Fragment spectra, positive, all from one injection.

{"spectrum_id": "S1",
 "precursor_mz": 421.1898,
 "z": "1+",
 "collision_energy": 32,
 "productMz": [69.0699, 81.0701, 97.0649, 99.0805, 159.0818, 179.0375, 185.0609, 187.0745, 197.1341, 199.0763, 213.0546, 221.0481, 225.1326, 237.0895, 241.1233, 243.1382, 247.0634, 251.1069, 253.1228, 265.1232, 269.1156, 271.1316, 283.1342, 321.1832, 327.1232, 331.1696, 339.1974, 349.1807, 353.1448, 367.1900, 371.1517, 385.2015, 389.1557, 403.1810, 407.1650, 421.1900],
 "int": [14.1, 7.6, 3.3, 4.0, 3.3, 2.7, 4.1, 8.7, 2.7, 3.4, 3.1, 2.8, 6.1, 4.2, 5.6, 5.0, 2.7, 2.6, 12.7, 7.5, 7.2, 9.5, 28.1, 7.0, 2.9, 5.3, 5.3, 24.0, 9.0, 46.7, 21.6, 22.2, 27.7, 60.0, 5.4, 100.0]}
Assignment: By mass alone: 99.0805 C6H11O+, 97.0649 C6H9O+, 81.0701 C6H9+, 69.0699 C5H9+. The spectrum may be mixed. RT = 10.6 min

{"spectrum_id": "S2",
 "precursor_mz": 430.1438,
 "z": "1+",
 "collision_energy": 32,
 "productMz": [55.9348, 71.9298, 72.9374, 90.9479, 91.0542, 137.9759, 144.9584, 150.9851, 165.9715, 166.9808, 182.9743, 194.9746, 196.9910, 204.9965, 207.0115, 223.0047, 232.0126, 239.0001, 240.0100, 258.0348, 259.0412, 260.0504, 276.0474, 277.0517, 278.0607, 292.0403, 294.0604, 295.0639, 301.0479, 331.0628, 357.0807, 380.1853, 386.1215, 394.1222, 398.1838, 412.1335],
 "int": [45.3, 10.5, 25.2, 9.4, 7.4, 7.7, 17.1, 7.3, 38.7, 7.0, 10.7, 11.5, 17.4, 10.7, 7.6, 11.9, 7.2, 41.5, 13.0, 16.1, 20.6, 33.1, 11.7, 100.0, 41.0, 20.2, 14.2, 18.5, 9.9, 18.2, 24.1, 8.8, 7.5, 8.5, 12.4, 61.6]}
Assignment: Probably not a sample metabolite as such: iron adduct ion, FeC14H34N2O7S+. RT = 10.6 min

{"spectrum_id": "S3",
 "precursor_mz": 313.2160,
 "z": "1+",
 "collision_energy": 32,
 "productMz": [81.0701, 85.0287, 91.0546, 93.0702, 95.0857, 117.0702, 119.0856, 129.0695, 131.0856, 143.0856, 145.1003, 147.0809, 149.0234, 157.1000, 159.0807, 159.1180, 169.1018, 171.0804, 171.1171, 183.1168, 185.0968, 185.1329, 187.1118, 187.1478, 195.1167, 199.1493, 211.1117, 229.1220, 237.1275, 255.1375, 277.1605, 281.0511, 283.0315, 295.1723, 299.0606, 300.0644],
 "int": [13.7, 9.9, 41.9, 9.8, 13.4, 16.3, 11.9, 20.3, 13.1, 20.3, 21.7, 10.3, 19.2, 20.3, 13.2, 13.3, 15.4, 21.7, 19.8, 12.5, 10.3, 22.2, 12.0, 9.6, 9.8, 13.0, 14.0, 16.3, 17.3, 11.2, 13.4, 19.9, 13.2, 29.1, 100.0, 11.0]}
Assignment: By mass alone: 171.1171 C13H15+, 169.1018 C13H13+, 143.0856 C11H11+, 131.0856 C10H11+, 129.0695 C10H9+, 119.0856 C9H11+, 117.0702 C9H9+, 95.0857 C7H11+, 93.0702 C7H9+, 91.0546 C7H7+, 85.0287 C4H5O2+, 81.0701 C6H9+. Possible markers: 91.0546 (benzyl or tropylium). The spectrum may be mixed. RT = 10.6 min

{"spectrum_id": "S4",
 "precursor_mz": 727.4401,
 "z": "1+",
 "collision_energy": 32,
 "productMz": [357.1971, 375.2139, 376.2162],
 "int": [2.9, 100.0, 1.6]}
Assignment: Tentative composition C40H64NaO10+. A better scan would help confirm this. RT = 10.6 min.
Peaks:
- 375.2139 C20H32NaO5+

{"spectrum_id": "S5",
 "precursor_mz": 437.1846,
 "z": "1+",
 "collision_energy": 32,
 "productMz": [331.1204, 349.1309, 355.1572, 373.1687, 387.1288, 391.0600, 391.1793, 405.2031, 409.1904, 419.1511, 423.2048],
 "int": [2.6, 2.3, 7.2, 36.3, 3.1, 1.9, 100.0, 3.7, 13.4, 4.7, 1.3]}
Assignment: Neutral losses: CO to 409.1904, CH2O2 to 391.1793, CH2O2 + H2O to 373.1687. RT = 10.6 min

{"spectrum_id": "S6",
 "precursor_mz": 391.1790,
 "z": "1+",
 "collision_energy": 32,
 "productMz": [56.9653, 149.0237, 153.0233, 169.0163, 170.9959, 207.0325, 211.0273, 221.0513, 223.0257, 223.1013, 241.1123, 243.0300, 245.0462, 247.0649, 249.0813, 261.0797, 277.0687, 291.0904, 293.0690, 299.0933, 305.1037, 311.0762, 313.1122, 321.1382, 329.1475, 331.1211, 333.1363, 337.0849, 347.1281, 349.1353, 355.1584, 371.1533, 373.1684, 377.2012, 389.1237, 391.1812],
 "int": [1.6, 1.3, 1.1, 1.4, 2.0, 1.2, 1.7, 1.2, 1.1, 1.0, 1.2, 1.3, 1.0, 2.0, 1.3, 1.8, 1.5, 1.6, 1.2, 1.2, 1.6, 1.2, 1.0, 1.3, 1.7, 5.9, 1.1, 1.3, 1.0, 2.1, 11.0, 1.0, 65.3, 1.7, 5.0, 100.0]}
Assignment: Likely metal adduct ion. RT = 10.6 min

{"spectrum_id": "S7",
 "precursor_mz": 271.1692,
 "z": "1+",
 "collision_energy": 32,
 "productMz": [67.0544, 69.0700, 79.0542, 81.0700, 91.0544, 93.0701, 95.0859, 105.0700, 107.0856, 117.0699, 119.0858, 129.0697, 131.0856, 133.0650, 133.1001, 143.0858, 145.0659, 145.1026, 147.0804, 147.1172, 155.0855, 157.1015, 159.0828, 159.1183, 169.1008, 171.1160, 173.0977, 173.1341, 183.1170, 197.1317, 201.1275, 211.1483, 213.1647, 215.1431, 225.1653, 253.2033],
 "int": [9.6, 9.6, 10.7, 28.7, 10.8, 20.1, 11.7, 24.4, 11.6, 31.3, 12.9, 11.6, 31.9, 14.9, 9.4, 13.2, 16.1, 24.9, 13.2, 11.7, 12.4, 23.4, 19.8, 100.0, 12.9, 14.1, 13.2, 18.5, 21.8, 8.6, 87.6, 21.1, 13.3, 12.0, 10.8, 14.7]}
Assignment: Ion formula C18H23O2+; adduct and structure open. The spectrum may be mixed. RT = 10.6 min.
Peaks:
- 215.1431 C15H19O+ loss of C3H4O
- 213.1647 C16H21+ loss of C2H2O2
- 211.1483 C16H19+ loss of C2H4O2
- 201.1275 C14H17O+ loss of C4H6O
- 197.1317 C15H17+ loss of C3H6O2
- 183.1170 C14H15+ loss of C4H8O2
- 171.1160 C13H15+ loss of C5H8O2
- 169.1008 C13H13+ loss of C5H10O2
- 157.1015 C12H13+ loss of C6H10O2
- 155.0855 C12H11+ loss of C6H12O2
- 147.1172 C11H15+ loss of C7H8O2
- 147.0804 C10H11O+ loss of C8H12O
- 143.0858 C11H11+ loss of C7H12O2
- 133.0650 C9H9O+ loss of C9H14O
- 131.0856 C10H11+ loss of C8H12O2
- 129.0697 C10H9+ loss of C8H14O2
- 119.0858 C9H11+ loss of C9H12O2
- 117.0699 C9H9+ loss of C9H14O2
- 107.0856 C8H11+ loss of C10H12O2
- 105.0700 C8H9+ loss of C10H14O2
- 95.0859 C7H11+ loss of C11H12O2
- 93.0701 C7H9+ loss of C11H14O2
- 91.0544 C7H7+ loss of C11H16O2
- 81.0700 C6H9+ loss of C12H14O2
- 79.0542 C6H7+ loss of C12H16O2
- 69.0700 C5H9+
- 67.0544 C5H7+

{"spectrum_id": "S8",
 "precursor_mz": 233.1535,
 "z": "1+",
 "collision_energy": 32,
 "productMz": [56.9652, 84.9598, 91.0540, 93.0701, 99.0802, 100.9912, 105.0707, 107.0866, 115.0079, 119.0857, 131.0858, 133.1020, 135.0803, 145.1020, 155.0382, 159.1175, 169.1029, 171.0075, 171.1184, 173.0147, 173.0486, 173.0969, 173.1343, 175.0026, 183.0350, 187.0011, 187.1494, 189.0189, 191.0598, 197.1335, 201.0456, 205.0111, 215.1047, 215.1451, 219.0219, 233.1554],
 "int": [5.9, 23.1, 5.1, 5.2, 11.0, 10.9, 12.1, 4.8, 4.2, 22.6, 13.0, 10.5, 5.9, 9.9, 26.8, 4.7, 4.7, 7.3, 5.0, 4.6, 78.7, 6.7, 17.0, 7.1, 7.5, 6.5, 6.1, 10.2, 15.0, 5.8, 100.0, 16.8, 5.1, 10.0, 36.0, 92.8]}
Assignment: By mass alone: 135.0803 C9H11O+, 131.0858 C10H11+, 119.0857 C9H11+, 99.0802 C6H11O+, 93.0701 C7H9+, 91.0540 C7H7+. The spectrum may be mixed. RT = 10.7 min

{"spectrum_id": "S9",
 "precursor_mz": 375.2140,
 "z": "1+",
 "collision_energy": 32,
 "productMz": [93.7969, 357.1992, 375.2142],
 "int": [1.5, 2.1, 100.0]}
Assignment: Ion formula C20H32NaO5+; adduct and structure open. A better scan would help confirm this. RT = 10.7 min

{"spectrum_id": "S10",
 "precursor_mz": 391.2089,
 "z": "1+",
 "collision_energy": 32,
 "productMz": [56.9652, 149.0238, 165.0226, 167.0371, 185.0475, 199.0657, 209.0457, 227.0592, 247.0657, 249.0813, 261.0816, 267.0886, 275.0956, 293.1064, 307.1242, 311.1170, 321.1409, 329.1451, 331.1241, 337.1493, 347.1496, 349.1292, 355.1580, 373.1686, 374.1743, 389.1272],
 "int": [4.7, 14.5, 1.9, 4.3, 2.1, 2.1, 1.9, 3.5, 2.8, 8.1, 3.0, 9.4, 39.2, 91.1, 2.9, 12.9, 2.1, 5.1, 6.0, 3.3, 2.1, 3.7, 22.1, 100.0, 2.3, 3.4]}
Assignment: Tentative composition C20H32NaO6+. A better scan would help confirm this. The spectrum may be mixed. RT = 10.7 min

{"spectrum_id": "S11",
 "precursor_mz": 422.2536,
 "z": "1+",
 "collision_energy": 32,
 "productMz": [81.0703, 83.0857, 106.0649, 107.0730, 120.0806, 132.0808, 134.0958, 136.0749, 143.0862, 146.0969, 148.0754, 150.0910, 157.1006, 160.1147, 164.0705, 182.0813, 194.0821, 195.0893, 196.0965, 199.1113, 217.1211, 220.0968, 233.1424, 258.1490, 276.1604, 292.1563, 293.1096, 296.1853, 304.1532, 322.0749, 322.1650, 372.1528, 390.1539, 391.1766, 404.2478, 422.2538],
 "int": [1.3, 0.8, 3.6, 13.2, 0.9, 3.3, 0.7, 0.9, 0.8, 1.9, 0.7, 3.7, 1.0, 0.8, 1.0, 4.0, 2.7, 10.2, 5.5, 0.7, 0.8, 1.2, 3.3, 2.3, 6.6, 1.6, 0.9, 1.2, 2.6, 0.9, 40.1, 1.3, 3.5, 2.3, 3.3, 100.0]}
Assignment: Tentative composition C23H36NO6+. RT = 10.7 min.
Peaks:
- 422.2538 precursor
- 322.1650 C17H24NO5+ loss of C6H12O
- 276.1604 C16H22NO3+ loss of C7H14O3
- 258.1490 C16H20NO2+ loss of C7H16O4
- 196.0965 C10H14NO3+
- 195.0893 C10H13NO3+•
- 194.0821 C10H12NO3+
- 182.0813 C9H12NO3+
- 150.0910 C9H12NO+
- 146.0969 C10H12N+
- 132.0808 C9H10N+
- 107.0730 C7H9N+•
- 106.0649 C7H8N+

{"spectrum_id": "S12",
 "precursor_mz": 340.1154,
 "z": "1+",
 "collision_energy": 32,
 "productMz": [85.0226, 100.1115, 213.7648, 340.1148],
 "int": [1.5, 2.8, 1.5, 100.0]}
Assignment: Tentative composition C17H19NNaO5+. A better scan would help confirm this. RT = 10.7 min

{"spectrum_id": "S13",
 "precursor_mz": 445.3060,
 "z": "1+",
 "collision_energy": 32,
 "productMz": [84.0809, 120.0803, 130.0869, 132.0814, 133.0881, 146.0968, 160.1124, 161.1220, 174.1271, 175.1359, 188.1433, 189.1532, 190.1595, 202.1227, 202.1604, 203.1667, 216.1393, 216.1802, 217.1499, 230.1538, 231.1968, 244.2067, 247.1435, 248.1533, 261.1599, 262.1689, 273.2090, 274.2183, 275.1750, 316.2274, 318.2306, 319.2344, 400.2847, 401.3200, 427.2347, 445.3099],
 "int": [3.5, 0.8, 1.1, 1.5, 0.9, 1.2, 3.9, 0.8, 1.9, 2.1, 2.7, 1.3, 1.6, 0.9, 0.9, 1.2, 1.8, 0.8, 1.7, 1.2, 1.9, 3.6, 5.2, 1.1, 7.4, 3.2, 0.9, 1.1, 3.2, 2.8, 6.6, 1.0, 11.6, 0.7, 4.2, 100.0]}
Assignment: Ranked ion formulas (unconfirmed): C26H41N2O4+ (71% of fragment height). If right, neutral C26H40N2O4, [M+H]+. Assuming C26H41N2O4+: peaks explained: 400.2847 C25H38NO3+, 316.2274 C20H30NO2+, 275.1750 C16H23N2O2+, 261.1599 C15H21N2O2+, 247.1435 C14H19N2O2+, 244.2067 C17H26N+, 230.1538 C15H20NO+, 216.1393 C14H18NO+, 202.1227 C13H16NO+, 190.1595 C13H20N+, 188.1433 C13H18N+, 174.1271 C12H16N+, 160.1124 C11H14N+, 146.0968 C10H12N+, 132.0814 C9H10N+, 130.0869 C6H12NO2+, 120.0803 C8H10N+, 84.0809 C5H10N+. Neutral losses: CH3NO to 400.2847. RT = 10.7 min

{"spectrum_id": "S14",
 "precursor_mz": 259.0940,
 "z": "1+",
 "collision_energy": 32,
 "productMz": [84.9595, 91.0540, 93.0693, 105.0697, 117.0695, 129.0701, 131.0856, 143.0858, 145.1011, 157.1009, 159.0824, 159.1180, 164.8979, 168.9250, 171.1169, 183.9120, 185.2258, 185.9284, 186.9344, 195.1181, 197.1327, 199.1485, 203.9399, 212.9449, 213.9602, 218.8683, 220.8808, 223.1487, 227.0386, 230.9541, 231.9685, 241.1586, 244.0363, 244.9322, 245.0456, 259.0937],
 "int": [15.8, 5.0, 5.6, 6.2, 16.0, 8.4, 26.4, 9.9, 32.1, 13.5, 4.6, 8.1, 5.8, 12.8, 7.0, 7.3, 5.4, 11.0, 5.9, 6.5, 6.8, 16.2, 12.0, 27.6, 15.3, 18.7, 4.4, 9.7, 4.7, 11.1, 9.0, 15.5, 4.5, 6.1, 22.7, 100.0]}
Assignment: By mass alone: 157.1009 C12H13+, 145.1011 C11H13+, 143.0858 C11H11+, 131.0856 C10H11+, 129.0701 C10H9+, 117.0695 C9H9+, 105.0697 C8H9+, 91.0540 C7H7+. Possible markers: 91.0540 (benzyl or tropylium). RT = 10.7 min

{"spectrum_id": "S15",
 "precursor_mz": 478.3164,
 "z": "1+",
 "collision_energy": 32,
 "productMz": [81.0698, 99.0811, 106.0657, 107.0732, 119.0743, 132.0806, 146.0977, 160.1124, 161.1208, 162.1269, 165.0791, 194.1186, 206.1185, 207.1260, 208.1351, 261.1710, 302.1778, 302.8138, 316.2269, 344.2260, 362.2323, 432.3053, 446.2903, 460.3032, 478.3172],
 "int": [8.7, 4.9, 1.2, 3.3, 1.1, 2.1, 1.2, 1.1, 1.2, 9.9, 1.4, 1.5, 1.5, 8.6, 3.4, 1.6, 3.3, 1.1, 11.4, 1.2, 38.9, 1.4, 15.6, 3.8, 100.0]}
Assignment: Tentative composition C27H44NO6+. RT = 10.7 min.
Peaks:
- 478.3172 precursor
- 446.2903 C26H40NO5+ loss of CH4O
- 362.2323 C21H32NO4+ loss of C6H12O2
- 316.2269 C20H30NO2+ loss of C7H14O4
- 207.1260 C12H17NO2+•
- 162.1269 C11H16N+
- 132.0806 C9H10N+
- 99.0811 C6H11O+
- 81.0698 C6H9+

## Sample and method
Sample origin: Homo sapiens
Instrument: Thermo Q Exactive HF-X Orbitrap
Material: seminal plasma
Clinical group: normal semen quality
Birth outcome: Not-live birth
Sample: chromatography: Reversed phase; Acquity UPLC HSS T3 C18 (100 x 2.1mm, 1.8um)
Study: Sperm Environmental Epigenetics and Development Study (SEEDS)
